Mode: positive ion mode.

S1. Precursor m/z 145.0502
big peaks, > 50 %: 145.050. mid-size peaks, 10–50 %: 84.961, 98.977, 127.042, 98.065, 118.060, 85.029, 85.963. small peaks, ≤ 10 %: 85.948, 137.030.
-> Ion formula probably C6H9O4+. This spectrum alone may not be enough to confirm it. Observed at 1.1 min.

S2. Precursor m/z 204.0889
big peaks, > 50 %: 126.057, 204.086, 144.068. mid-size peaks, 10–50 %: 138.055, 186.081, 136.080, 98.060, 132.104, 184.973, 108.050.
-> Composition C8H14NO5+; not identified further. Possibly formed in the source. Much of the strong signal is not assigned to this ion. Observed at 1.6 min.

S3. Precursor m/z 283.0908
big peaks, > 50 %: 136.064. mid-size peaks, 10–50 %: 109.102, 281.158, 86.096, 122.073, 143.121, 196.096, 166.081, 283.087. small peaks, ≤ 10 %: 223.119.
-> Low-mass fragments fit 86.096 C5H12N+. Observed at 1.8 min.

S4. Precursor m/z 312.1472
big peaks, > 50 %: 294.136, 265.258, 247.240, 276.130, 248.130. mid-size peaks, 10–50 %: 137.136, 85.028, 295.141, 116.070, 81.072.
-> Ion formula probably C15H22NO6+. A better scan would help confirm this. Observed at 1.9 min.

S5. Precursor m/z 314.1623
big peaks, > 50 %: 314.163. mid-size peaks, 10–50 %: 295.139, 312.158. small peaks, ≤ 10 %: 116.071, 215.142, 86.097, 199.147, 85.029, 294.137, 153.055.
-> Low-mass fragments fit 116.071 C5H10NO2+, 86.097 C5H12N+, 85.029 C4H5O2+. Observed at 2.0 min.

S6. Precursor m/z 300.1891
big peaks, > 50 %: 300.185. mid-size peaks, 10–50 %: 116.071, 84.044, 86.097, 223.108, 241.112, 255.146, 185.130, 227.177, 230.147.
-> Low-mass fragments fit 116.071 C5H10NO2+, 86.097 C5H12N+. Observed at 2.1 min.

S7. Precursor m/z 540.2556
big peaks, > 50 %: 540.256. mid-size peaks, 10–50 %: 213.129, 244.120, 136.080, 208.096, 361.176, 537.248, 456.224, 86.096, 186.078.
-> Ion formula probably C26H34N7O6+. Another ion of the same compound would help confirm this. Estimated probability 0.54. Observed at 2.1 min.
Peak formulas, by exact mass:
86.096 C5H12N+
186.078 C9H8N5+
456.224 C23H30N5O5+ (C3H4N2O lost)
540.256 C26H34N7O6+ (precursor)

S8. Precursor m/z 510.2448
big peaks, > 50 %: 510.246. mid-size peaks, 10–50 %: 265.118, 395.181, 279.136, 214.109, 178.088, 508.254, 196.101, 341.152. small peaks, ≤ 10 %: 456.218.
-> No annotation. Observed at 2.1 min.

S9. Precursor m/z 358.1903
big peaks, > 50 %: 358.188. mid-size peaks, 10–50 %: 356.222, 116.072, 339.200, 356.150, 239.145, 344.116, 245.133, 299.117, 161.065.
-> Losses from the precursor: C3H9N to 299.117. Low-mass fragments fit 116.072 C5H10NO2+. Observed at 2.3 min.

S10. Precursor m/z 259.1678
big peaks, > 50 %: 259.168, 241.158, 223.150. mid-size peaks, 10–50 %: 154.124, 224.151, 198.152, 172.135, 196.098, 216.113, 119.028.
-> Losses from the precursor: H2O to 241.158. Low-mass fragments fit 172.135 C9H18NO2+, 154.124 C9H16NO+. Observed at 3.1 min.

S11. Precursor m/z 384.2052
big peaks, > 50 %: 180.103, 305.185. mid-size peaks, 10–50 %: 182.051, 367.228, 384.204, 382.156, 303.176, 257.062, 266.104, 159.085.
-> Not annotated. Observed at 3.4 min.

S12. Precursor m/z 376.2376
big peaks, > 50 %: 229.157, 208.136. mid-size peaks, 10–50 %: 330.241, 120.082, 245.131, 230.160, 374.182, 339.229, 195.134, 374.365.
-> Unassigned. Observed at 3.7 min.

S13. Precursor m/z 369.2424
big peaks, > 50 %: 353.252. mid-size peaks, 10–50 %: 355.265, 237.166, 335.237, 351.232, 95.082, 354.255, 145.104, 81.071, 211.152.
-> Losses from the precursor: H2O to 351.232. Low-mass fragments fit 81.071 C6H9+. Observed at 4.6 min.

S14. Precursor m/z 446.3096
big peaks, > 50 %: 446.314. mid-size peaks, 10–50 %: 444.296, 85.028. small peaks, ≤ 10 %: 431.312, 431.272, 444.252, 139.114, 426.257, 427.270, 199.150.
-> Not annotated. Observed at 4.9 min.

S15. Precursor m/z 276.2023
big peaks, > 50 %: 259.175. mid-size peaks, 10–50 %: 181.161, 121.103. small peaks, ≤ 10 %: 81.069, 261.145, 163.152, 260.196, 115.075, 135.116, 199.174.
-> Ranked ion formulas (unconfirmed): C14H27N3NaO+, score 0.10. Losses from the precursor: NH3 to 259.175. Observed at 5.5 min.

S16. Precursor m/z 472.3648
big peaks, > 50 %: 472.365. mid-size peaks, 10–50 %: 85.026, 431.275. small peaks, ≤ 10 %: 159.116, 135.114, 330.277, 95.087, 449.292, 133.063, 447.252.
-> Low-mass fragments fit 95.087 C7H11+. Observed at 5.7 min.

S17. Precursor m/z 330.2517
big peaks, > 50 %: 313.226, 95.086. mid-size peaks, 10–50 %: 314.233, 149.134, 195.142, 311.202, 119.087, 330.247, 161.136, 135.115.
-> Ranked ion formulas (unconfirmed): C20H32N3O+, score 0.29; C18H33N3NaO+, score 0.09. Losses from the precursor: NH3 to 313.226. Low-mass fragments fit 149.134 C11H17+, 95.086 C7H11+. Observed at 6.7 min.

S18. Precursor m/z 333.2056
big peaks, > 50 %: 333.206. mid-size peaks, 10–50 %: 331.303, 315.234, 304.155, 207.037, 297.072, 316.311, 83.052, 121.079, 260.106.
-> Composition C18H30NaO4+; not identified further. Another ion of the same compound would help confirm this. Observed at 7.3 min.

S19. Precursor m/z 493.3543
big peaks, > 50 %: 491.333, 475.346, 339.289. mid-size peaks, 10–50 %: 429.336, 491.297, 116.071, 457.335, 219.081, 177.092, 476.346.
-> Ranked ion formulas (unconfirmed): C30H45N4O2+, score 0.09. Losses from the precursor: 2 H2O to 457.335, CH2O2 + H2O to 429.336. Low-mass fragments fit 116.071 C5H10NO2+. Observed at 7.8 min.

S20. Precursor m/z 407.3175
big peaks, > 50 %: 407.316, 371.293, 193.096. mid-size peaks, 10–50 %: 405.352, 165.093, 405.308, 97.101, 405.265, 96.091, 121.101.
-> Ion formula probably C25H43O4+. Another ion of the same compound would help confirm this. Much of the strong signal is not assigned to this ion. Observed at 8.0 min.

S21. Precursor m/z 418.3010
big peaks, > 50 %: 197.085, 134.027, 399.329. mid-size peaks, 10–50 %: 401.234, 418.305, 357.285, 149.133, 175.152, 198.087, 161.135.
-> Unknown. Observed at 8.1 min.

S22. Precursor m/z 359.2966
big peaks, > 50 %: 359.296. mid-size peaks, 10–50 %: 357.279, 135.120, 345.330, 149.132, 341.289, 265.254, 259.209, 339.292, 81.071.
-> Ion formula probably C24H39O2+. Observed at 8.3 min.

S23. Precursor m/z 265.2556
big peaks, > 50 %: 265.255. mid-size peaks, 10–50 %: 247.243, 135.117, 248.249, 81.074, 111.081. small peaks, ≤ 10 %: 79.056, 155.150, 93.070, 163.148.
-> Ion formula probably C18H33O+. Possibly formed in the source. Estimated probability 0.76. Observed at 10.4 min.
Peak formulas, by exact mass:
93.070 C7H9+
111.081 C7H11O+
135.117 C10H15+
163.148 C12H19+
247.243 C18H31+ (H2O lost)
265.255 C18H33O+ (precursor)

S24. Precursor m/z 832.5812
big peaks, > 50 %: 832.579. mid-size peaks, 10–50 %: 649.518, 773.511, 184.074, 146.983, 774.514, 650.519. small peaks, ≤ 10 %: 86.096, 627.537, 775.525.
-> Ion formula probably C46H84NNaO8P+. Estimated probability 0.61. Observed at 10.6 min.
Peak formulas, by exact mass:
86.096 C5H12N+
773.511 C43H75NaO8P+ (C3H9N lost)
775.525 C43H77NaO8P+ (C3H7N lost)
832.579 C46H84NNaO8P+ (precursor)

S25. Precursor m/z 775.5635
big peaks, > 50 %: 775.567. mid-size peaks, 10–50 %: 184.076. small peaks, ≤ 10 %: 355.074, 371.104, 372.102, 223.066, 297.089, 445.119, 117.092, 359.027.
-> Ion formula probably C41H80N2O9P+. Observed at 12.8 min.
Peak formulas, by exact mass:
117.092 C6H13O2+
184.076 C12H10NO+
775.567 C41H80N2O9P+ (precursor)

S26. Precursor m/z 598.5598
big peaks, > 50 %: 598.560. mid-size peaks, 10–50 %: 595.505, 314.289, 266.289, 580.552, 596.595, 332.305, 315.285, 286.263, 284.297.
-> Unassigned. Observed at 12.8 min.

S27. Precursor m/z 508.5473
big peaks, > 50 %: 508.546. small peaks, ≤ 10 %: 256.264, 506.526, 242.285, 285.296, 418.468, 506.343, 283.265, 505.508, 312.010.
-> Ion formula probably C34H70NO+. Observed at 14.5 min.

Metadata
Organism or sample type: Mus musculus
Acquired on: maXis
Preparation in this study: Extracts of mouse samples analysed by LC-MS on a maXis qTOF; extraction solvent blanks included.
Run details: genotype: Cd8a knockout; model: MUP-uPA
Title: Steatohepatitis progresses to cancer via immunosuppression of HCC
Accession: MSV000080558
